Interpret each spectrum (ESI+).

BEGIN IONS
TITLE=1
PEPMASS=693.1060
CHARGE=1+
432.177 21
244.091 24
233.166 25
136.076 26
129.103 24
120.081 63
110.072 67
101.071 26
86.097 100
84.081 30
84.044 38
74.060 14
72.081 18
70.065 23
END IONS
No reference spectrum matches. Formula: undetermined. Small ions: 120.081 C8H10N+, 110.072 C5H8N3+, 86.097 C5H12N+, 84.081 C5H10N+, 84.044 C4H6NO+. The spectrum may be mixed. RT = 467 s Energy setting: 32.

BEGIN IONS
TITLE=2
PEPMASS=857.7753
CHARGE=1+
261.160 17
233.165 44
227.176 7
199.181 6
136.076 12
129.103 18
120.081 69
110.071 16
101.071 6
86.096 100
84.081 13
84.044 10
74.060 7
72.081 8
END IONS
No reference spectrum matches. Formula: undetermined. Small ions: 129.103 C6H13N2O+, 120.081 C8H10N+, 110.071 C5H8N3+, 86.096 C5H12N+, 84.081 C5H10N+. The spectrum may be mixed. RT = 466 s Energy setting: 32.

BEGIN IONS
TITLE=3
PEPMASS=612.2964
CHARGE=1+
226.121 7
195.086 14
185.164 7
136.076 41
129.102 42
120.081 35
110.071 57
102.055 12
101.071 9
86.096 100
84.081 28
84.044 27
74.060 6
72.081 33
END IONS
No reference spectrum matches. Formula: undetermined. Small ions: 136.076 C8H10NO+, 129.102 C6H13N2O+, 120.081 C8H10N+, 110.071 C5H8N3+, 86.096 C5H12N+. The spectrum may be mixed. RT = 467 s Energy setting: 32.

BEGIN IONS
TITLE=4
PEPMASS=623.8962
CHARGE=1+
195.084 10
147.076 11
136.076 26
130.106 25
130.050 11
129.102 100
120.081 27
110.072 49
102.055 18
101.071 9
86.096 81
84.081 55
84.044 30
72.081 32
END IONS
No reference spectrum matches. Formula: undetermined. Small ions: 129.102 C6H13N2O+, 110.072 C5H8N3+, 86.096 C5H12N+, 84.081 C5H10N+, 72.081 C4H10N+. The spectrum may be mixed. RT = 468 s Energy setting: 32.

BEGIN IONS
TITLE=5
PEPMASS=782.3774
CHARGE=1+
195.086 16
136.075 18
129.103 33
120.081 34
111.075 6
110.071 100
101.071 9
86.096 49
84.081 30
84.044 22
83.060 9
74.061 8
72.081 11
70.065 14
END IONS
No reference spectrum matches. Formula: undetermined. Small ions: 129.103 C6H13N2O+, 120.081 C8H10N+, 110.071 C5H8N3+, 86.096 C5H12N+, 84.081 C5H10N+. RT = 471 s Energy setting: 32.

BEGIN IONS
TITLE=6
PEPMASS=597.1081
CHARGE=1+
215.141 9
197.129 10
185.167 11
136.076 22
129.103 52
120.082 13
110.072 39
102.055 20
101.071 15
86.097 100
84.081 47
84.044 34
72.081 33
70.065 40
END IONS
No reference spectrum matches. Formula: undetermined. Small ions: 129.103 C6H13N2O+, 110.072 C5H8N3+, 86.097 C5H12N+, 84.081 C5H10N+, 70.065 C4H8N+. RT = 467 s Energy setting: 32.

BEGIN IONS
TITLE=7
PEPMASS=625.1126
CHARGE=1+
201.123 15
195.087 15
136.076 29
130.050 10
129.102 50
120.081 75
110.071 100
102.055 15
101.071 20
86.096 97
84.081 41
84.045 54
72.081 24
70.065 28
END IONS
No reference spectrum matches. Formula: undetermined. Small ions: 129.102 C6H13N2O+, 120.081 C8H10N+, 110.071 C5H8N3+, 86.096 C5H12N+, 84.045 C4H6NO+. The spectrum may be mixed. RT = 468 s Energy setting: 32.

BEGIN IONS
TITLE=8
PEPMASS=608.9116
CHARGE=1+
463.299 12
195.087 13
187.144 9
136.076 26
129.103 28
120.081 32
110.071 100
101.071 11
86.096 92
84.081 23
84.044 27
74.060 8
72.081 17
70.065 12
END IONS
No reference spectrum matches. Formula: undetermined. Small ions: 129.103 C6H13N2O+, 120.081 C8H10N+, 110.071 C5H8N3+, 86.096 C5H12N+, 84.044 C4H6NO+. The spectrum may be mixed. RT = 468 s Energy setting: 32.

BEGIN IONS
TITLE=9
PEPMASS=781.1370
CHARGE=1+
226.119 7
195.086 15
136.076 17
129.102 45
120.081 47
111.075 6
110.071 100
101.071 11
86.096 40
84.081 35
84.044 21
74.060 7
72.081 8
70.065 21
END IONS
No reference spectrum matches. Formula: undetermined. Small ions: 129.102 C6H13N2O+, 120.081 C8H10N+, 110.071 C5H8N3+, 86.096 C5H12N+, 84.081 C5H10N+. The spectrum may be mixed. RT = 470 s Energy setting: 32.

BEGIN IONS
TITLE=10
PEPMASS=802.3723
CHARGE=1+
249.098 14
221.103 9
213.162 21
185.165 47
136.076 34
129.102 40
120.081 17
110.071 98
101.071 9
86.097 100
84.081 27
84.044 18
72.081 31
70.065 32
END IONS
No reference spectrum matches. Formula: undetermined. Small ions: 136.076 C8H10NO+, 129.102 C6H13N2O+, 110.071 C5H8N3+, 86.097 C5H12N+, 70.065 C4H8N+. The spectrum may be mixed. RT = 468 s Energy setting: 32.

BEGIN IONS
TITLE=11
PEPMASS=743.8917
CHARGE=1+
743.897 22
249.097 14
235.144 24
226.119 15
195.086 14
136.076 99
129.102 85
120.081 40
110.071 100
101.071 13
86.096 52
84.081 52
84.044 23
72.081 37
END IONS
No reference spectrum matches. Formula: undetermined. Small ions: 136.076 C8H10NO+, 129.102 C6H13N2O+, 110.071 C5H8N3+, 86.096 C5H12N+, 84.081 C5H10N+. The spectrum may be mixed. RT = 465 s Energy setting: 32.

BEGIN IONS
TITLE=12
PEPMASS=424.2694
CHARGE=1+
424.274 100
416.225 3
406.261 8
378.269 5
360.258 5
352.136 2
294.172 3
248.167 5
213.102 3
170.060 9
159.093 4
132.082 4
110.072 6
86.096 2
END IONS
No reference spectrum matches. Formula: undetermined. Small ions: 86.096 C5H12N+. RT = 471 s Energy setting: 32.

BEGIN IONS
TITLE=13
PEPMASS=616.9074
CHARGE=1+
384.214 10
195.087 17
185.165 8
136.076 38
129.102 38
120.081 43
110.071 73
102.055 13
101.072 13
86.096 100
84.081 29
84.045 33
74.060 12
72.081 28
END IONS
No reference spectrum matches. Formula: undetermined. Small ions: 136.076 C8H10NO+, 129.102 C6H13N2O+, 120.081 C8H10N+, 110.071 C5H8N3+, 86.096 C5H12N+. The spectrum may be mixed. RT = 470 s Energy setting: 32.

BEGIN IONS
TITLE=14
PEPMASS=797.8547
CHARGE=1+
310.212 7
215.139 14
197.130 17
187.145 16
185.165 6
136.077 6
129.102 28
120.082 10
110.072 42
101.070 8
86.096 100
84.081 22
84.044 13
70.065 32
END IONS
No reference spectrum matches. Formula: undetermined. Small ions: 129.102 C6H13N2O+, 110.072 C5H8N3+, 86.096 C5H12N+, 84.081 C5H10N+, 70.065 C4H8N+. RT = 466 s Energy setting: 32.

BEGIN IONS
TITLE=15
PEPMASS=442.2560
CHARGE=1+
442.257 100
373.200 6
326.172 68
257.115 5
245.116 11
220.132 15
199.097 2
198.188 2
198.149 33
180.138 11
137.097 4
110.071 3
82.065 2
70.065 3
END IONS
Best ion formula, uncertain: C24H37NNaO5+. This ion alone may not settle the call. Estimated probability 0.71. RT = 471 s Energy setting: 32.

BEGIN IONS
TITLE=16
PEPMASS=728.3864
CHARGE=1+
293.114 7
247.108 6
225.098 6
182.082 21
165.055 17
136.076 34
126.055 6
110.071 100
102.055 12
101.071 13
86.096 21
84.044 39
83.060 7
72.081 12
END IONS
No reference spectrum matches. Ranked ion formulas (unconfirmed): C37H54N5O10+ (score 0.16, explains 97%). Small ions: 136.076 C8H10NO+, 110.071 C5H8N3+, 101.071 C4H9N2O+, 86.096 C5H12N+, 84.044 C4H6NO+. The spectrum may be mixed. RT = 472 s Energy setting: 32.

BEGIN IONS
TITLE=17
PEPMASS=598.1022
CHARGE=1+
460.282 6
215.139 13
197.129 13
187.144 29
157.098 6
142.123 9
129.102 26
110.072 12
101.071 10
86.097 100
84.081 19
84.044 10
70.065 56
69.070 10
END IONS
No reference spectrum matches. Formula: undetermined. Small ions: 129.102 C6H13N2O+, 110.072 C5H8N3+, 86.097 C5H12N+, 84.081 C5H10N+, 70.065 C4H8N+. The spectrum may be mixed. RT = 465 s Energy setting: 32.

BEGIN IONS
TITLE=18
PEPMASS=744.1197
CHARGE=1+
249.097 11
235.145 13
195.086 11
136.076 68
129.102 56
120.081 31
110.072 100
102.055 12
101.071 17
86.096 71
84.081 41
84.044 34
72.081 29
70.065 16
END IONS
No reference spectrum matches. Formula: undetermined. Small ions: 136.076 C8H10NO+, 129.102 C6H13N2O+, 110.072 C5H8N3+, 86.096 C5H12N+, 84.081 C5H10N+. The spectrum may be mixed. RT = 470 s Energy setting: 32.

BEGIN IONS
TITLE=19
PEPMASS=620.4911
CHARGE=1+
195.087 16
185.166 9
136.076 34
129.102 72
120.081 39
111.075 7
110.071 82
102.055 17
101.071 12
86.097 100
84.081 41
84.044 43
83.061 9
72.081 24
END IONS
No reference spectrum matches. Formula: undetermined. Small ions: 129.102 C6H13N2O+, 110.071 C5H8N3+, 86.097 C5H12N+, 84.081 C5H10N+, 84.044 C4H6NO+. RT = 471 s Energy setting: 32.

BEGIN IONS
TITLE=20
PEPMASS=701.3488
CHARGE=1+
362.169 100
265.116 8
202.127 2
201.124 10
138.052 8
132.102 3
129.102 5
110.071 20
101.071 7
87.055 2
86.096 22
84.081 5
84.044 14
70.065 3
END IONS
Tentatively CCC(C)C(NC(=O)C1CCC(=O)N1)C(=O)N1CCCC1C(=O)O or a related isomer (C16H25N3O5, [2M+Na]+). This ion alone may not settle the call. Estimated probability 0.52. The spectrum may be mixed. RT = 474 s Energy setting: 32.

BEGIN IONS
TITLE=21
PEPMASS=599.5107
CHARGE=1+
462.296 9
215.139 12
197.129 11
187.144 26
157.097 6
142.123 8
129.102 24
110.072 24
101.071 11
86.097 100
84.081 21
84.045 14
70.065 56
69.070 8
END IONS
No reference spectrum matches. Ranked ion formulas (unconfirmed): C33H67N4O5+ (score 0.17, explains 93%). Small ions: 129.102 C6H13N2O+, 110.072 C5H8N3+, 86.097 C5H12N+, 84.081 C5H10N+, 70.065 C4H8N+. The spectrum may be mixed. RT = 467 s Energy setting: 32.

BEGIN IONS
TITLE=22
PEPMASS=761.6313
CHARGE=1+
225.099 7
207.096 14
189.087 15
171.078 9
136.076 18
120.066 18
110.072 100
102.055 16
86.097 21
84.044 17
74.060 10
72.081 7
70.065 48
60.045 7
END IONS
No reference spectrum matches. Formula: undetermined. Small ions: 136.076 C8H10NO+, 120.066 C4H10NO3+, 110.072 C5H8N3+, 86.097 C5H12N+, 70.065 C4H8N+. The spectrum may be mixed. RT = 465 s Energy setting: 32.

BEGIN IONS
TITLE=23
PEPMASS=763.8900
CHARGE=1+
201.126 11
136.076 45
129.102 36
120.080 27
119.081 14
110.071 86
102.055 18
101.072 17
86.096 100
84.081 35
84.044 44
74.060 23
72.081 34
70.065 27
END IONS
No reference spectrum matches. Formula: undetermined. Small ions: 136.076 C8H10NO+, 110.071 C5H8N3+, 86.096 C5H12N+, 84.081 C5H10N+, 84.044 C4H6NO+. The spectrum may be mixed. RT = 470 s Energy setting: 32.

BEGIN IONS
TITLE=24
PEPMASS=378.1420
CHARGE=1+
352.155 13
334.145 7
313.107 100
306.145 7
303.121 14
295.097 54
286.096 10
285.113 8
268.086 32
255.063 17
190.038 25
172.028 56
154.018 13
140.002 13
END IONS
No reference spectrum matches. Ranked ion formulas (unconfirmed): C14H25N3O7P+ (score 0.09, explains 81%). The spectrum may be mixed. RT = 474 s Energy setting: 32.

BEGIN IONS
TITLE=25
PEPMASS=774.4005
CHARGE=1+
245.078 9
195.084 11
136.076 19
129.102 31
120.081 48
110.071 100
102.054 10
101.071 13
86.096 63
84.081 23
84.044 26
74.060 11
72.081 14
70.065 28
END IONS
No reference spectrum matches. Formula: undetermined. Small ions: 120.081 C8H10N+, 110.071 C5H8N3+, 86.096 C5H12N+, 84.044 C4H6NO+, 70.065 C4H8N+. RT = 466 s Energy setting: 32.

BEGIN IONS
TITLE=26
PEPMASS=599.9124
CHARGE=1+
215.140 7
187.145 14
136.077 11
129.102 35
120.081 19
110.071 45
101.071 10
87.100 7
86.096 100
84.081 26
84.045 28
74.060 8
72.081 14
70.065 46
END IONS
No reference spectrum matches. Formula: undetermined. Small ions: 129.102 C6H13N2O+, 110.071 C5H8N3+, 86.096 C5H12N+, 84.045 C4H6NO+, 70.065 C4H8N+. The spectrum may be mixed. RT = 465 s Energy setting: 32.

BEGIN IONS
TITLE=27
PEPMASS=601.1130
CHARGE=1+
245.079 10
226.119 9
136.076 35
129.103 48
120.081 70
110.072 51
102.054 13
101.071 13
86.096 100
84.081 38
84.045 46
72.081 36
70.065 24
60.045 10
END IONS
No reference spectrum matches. Formula: undetermined. Small ions: 129.103 C6H13N2O+, 120.081 C8H10N+, 86.096 C5H12N+, 84.081 C5H10N+, 84.045 C4H6NO+. The spectrum may be mixed. RT = 465 s Energy setting: 32.

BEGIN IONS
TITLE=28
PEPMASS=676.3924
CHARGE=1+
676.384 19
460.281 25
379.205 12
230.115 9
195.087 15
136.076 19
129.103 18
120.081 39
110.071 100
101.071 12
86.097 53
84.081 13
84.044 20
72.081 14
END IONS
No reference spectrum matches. Formula: undetermined. Small ions: 136.076 C8H10NO+, 120.081 C8H10N+, 110.071 C5H8N3+, 86.097 C5H12N+, 84.044 C4H6NO+. The spectrum may be mixed. RT = 471 s Energy setting: 32.

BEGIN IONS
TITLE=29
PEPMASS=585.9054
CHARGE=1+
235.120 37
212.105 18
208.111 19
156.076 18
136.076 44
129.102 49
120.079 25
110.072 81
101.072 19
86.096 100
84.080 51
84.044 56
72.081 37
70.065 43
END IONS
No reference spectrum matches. Formula: undetermined. Small ions: 136.076 C8H10NO+, 110.072 C5H8N3+, 86.096 C5H12N+, 84.080 C5H10N+, 84.044 C4H6NO+. RT = 467 s Energy setting: 32.

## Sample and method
Organism: Homo sapiens
Mass spectrometer: Thermo Q Exactive HF-X Orbitrap
Birth outcome: Live birth
Clinical group: normal semen quality
Material: seminal plasma
Sample: seminal quality: NSQ; chromatography: Reversed phase; Acquity UPLC HSS T3 C18 (100 x 2.1mm, 1.8um)
Dataset: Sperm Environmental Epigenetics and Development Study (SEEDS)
